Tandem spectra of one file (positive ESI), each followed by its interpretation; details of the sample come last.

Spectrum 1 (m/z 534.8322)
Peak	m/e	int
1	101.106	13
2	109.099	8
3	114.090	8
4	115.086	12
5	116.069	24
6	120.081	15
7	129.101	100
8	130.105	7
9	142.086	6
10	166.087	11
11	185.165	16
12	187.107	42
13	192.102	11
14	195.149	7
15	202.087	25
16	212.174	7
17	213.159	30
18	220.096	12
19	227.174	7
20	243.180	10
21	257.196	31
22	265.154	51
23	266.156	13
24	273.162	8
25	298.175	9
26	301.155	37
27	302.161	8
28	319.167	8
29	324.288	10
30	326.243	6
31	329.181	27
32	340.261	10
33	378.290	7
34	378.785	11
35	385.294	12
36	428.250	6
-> By mass alone: 116.069 C5H10NO2+, 115.086 C5H11N2O+, 101.106 C5H13N2+. Formula: undetermined. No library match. Retention time: 7.0 min.

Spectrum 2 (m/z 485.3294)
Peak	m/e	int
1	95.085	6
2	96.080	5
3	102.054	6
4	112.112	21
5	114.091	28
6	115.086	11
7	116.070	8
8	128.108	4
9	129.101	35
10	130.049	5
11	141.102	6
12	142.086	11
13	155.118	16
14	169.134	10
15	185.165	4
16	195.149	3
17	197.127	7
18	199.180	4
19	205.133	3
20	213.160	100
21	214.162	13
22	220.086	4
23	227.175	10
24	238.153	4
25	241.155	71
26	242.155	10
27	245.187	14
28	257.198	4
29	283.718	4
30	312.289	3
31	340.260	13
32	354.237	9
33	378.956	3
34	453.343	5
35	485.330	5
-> By mass alone: 116.070 C5H10NO2+, 115.086 C5H11N2O+, 112.112 C7H14N+, 102.054 C4H8NO2+. Formula: undetermined. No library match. Retention time: 6.8 min.

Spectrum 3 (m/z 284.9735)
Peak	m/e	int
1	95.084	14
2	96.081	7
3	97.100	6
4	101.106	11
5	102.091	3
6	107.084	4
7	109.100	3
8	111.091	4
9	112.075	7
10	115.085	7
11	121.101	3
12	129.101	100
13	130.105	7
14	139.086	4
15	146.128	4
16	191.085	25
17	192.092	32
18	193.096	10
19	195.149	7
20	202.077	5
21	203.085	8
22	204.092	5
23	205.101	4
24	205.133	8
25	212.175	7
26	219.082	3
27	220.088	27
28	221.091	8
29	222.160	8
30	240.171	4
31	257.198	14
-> Formula: undetermined. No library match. Retention time: 6.9 min.

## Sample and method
Sample origin: Photorhabdus or Xenorhabdus
Instrument: impact
Preparation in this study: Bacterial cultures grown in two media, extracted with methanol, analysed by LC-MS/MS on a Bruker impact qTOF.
Material: bacterial culture extract
Method: Bruker impact qTOF LC-MS/MS
Extract: methanol
Project: PhotoXeno Thai screen
Tags: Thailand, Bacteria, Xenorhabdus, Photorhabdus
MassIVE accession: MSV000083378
